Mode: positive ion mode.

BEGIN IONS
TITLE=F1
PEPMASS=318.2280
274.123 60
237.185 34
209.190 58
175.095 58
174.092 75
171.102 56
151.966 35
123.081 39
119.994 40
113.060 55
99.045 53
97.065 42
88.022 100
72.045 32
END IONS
Best ion formula, uncertain: C16H32NO5+. The call may need more than this one scan. (p = 0.60). Eluted at 17.7 min.

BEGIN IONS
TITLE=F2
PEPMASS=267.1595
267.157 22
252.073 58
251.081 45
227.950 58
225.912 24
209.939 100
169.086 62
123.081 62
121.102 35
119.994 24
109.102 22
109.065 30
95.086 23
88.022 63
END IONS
Neutral losses: C6H10O4 to 121.102. Peaks explained: 169.086 C9H13O3+, 123.081 C8H11O+, 121.102 C9H13+, 109.065 C7H9O+. Composition C15H23O4+; not identified further. (p = 0.96). Eluted at 17.7 min.

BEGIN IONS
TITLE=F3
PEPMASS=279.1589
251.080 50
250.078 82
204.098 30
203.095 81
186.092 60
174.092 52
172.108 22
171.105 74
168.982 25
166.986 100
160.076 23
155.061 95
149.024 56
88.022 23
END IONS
Best ion formula, uncertain: C16H23O4+. This scan alone may not settle the call. Some main peaks are unassigned, so the spectrum may be mixed. Eluted at 17.7 min.

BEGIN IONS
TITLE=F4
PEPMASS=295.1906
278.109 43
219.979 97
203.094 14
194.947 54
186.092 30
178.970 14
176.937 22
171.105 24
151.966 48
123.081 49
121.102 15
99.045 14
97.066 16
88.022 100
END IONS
Assigned ions: 123.081 C8H11O+, 97.066 C6H9O+. Best ion formula, uncertain: C17H27O4+. Some main peaks are unassigned, so the spectrum may be mixed. Eluted at 17.7 min.

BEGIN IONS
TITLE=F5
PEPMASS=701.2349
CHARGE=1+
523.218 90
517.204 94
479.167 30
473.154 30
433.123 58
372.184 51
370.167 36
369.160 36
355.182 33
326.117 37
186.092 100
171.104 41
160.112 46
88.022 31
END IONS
Low-mass fragments fit 160.112 C11H14N+. Formula candidates: C37H37N2O12+ (96% of fragment height). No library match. Eluted at 17.7 min.

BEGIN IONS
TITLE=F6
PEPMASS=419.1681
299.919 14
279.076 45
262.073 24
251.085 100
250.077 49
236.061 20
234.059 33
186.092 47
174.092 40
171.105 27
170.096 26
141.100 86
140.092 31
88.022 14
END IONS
No confident formula. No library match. Eluted at 17.7 min.

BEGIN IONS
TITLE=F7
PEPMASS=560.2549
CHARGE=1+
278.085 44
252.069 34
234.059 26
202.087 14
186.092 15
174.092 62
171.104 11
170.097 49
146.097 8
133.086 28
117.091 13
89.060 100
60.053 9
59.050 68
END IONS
Low-mass fragments fit 146.097 C10H12N+, 117.091 C6H13O2+, 89.060 C4H9O2+, 59.050 C3H7O+. No confident formula. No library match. Eluted at 17.7 min.

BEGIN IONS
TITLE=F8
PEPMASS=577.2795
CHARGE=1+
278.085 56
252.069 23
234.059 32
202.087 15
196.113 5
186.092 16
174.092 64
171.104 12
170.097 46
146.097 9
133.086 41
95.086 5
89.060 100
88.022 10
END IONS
Low-mass fragments fit 146.097 C10H12N+, 95.086 C7H11+, 89.060 C4H9O2+. No confident formula. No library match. Eluted at 17.7 min.

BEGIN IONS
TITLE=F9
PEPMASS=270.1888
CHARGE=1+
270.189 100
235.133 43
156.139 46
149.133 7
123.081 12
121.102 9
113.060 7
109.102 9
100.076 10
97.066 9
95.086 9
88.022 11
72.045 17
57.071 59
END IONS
Low-mass fragments fit 123.081 C8H11O+, 100.076 C5H10NO+, 95.086 C7H11+, 72.045 C3H6NO+, 57.071 C4H9+. No confident formula. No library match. Eluted at 17.7 min.

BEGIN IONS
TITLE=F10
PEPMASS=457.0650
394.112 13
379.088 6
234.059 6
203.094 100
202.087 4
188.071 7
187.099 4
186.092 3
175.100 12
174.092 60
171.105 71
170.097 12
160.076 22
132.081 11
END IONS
Low-mass fragments fit 132.081 C9H10N+. No confident formula. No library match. Eluted at 17.7 min.

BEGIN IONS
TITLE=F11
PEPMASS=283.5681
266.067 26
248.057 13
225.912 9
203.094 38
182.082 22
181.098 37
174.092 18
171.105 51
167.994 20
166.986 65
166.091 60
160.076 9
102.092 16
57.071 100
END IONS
Low-mass fragments fit 57.071 C4H9+. No confident formula. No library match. Eluted at 17.7 min.

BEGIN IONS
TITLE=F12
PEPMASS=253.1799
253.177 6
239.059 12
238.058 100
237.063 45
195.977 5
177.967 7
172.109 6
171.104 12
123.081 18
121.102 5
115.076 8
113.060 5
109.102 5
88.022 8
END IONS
Peaks explained: 123.081 C8H11O+, 121.102 C9H13+, 115.076 C6H11O2+, 113.060 C6H9O2+, 109.102 C8H13+. C15H25O3+; most likely C15H24O3 as [M+H]+. No structure assigned. Eluted at 17.7 min.

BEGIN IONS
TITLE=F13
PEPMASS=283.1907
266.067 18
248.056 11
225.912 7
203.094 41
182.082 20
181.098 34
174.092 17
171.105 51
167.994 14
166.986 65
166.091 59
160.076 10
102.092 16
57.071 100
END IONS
Best ion formula, uncertain: C16H27O4+. Some main peaks are unassigned, so the spectrum may be mixed. Eluted at 17.7 min.

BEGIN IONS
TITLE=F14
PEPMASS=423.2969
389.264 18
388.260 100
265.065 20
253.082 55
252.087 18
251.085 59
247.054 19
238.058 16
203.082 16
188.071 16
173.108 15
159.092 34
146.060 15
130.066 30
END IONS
Neutral losses: H2O + NH3 to 388.260. Low-mass fragments fit 173.108 C11H13N2+, 159.092 C10H11N2+, 130.066 C9H8N+. No confident formula. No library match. Eluted at 17.7 min.

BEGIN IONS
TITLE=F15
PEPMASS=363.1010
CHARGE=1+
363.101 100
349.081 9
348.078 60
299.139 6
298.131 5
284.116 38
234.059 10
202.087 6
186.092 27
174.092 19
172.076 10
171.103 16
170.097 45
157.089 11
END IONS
Neutral losses: C5H7NO3 to 234.059. C17H19N2O5S+; most likely C17H18N2O5S as [M+H]+. No structure assigned. (p = 0.71). Eluted at 17.7 min.
Candidates, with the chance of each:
  CN(C)c1cccc2c(S(=O)(=O)N3C(=O)CCC3C(=O)O)cccc12 as [M+H]+ (in silico), p=0.06
  CN(C)c1cccc2c(S(=O)(=O)NC(CCC(=O)O)C(=O)O)cccc12 as [M+H-H2O]+, p=0.05
  not listed, p=0.89

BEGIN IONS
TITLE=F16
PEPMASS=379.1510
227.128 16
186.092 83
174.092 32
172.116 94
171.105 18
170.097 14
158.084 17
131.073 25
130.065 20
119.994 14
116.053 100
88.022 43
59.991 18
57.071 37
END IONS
Low-mass fragments fit 130.065 C9H8N+, 57.071 C4H9+. Formula candidates: C19H27N2O2S2+ (83% of fragment height). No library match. Eluted at 17.7 min.

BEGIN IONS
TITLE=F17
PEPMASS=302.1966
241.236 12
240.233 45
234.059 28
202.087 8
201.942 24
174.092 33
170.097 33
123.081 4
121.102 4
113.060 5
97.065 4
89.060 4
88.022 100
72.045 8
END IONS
Low-mass fragments fit 72.045 C3H6NO+. No confident formula. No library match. Eluted at 17.7 min.

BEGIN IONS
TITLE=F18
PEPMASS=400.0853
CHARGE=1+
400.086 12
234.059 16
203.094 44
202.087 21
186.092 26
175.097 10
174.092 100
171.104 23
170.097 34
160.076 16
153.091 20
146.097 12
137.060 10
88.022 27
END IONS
Formula candidates: C20H18NO6S+ (96% of fragment height). Top candidate: [M+H]+ of C20H17NO6S. If C20H18NO6S+: assigned ions: 186.092 C12H12NO+, 88.022 C3H6NS+. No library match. Eluted at 17.7 min.

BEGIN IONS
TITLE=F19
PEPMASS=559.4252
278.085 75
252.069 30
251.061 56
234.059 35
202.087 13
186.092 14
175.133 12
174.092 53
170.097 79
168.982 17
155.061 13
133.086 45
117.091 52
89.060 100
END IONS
Low-mass fragments fit 117.091 C6H13O2+, 89.060 C4H9O2+. No confident formula. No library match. Eluted at 17.7 min.

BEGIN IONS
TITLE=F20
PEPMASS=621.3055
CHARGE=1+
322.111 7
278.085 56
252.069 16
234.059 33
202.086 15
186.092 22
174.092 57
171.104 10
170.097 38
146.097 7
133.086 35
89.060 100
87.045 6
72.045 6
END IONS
Low-mass fragments fit 146.097 C10H12N+, 89.060 C4H9O2+, 87.045 C4H7O2+, 72.045 C3H6NO+. No confident formula. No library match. Eluted at 17.7 min.

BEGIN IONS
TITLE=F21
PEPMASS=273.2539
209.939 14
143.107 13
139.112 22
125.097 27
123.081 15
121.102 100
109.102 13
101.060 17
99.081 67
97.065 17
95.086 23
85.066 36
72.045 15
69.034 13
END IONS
Formula candidates: C15H33N2O2+ (92% of fragment height). Top candidate: [M+H]+ of C15H32N2O2. If C15H33N2O2+: main product ions: 121.102 C9H13+, 99.081 C6H11O+. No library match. Eluted at 17.7 min.

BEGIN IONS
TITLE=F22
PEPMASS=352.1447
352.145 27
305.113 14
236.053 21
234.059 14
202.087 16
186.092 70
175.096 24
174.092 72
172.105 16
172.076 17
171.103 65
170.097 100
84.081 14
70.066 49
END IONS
Low-mass fragments fit 84.081 C5H10N+, 70.066 C4H8N+. No confident formula. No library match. Eluted at 17.8 min.

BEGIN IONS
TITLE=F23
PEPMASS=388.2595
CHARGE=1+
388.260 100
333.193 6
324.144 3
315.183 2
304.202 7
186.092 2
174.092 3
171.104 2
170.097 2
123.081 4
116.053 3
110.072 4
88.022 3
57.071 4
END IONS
Low-mass fragments fit 123.081 C8H11O+, 110.072 C5H8N3+, 57.071 C4H9+. No confident formula. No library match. Eluted at 17.8 min.

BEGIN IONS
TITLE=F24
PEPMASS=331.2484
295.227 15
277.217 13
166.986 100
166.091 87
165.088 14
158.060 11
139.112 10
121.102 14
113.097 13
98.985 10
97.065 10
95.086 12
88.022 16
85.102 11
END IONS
Neutral losses: 3 H2O to 277.217. Main product ions: 295.227 C18H31O3+, 277.217 C18H29O2+, 121.102 C9H13+, 113.097 C7H13O+. Best ion formula, uncertain: C18H35O5+. Some main peaks are unassigned, so the spectrum may be mixed. Eluted at 17.8 min.

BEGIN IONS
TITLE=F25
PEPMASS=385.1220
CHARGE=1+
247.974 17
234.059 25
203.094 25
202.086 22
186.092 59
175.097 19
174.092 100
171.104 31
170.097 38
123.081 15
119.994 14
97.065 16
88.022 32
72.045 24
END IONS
Formula candidates: C20H21N2O4S+ (81% of fragment height). Top candidate: [M+H]+ of C20H20N2O4S. If C20H21N2O4S+: main product ions: 234.059 C12H12NO2S+, 186.092 C12H12NO+, 88.022 C3H6NS+. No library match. Eluted at 17.8 min.

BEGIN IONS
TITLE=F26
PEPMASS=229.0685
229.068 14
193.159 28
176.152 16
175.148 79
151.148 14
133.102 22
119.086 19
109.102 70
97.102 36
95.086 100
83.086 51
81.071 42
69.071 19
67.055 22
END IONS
Best ion formula, uncertain: C14H13OS+. The call may need more than this one scan. Eluted at 17.8 min.

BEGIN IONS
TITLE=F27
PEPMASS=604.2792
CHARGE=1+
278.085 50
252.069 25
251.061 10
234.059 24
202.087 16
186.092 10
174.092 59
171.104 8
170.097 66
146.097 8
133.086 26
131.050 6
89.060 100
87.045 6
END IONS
Low-mass fragments fit 146.097 C10H12N+, 89.060 C4H9O2+, 87.045 C4H7O2+. No confident formula. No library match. Eluted at 17.8 min.

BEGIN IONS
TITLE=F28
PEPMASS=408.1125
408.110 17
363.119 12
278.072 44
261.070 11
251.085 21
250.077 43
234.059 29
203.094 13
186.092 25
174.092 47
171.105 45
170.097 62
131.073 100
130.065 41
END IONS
Likely calcium adduct ion: CaC13H26N3O7S+. (p = 0.56). Eluted at 17.8 min.

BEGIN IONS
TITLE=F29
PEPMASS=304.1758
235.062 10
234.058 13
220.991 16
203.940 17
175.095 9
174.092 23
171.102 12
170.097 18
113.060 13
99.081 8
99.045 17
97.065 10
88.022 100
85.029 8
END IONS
Fragments: 113.060 C6H9O2+, 99.045 C5H7O2+, 97.065 C6H9O+. Best ion formula, uncertain: C14H26NO6+. Some main peaks are unassigned, so the spectrum may be mixed. Eluted at 17.8 min.

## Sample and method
Source given for the study: environmental samples
Study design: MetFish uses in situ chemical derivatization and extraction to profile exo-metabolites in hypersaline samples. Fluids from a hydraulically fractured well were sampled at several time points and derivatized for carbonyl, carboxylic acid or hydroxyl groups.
Method: amino acid targeted analysis
Material: fracking fluid
Dataset: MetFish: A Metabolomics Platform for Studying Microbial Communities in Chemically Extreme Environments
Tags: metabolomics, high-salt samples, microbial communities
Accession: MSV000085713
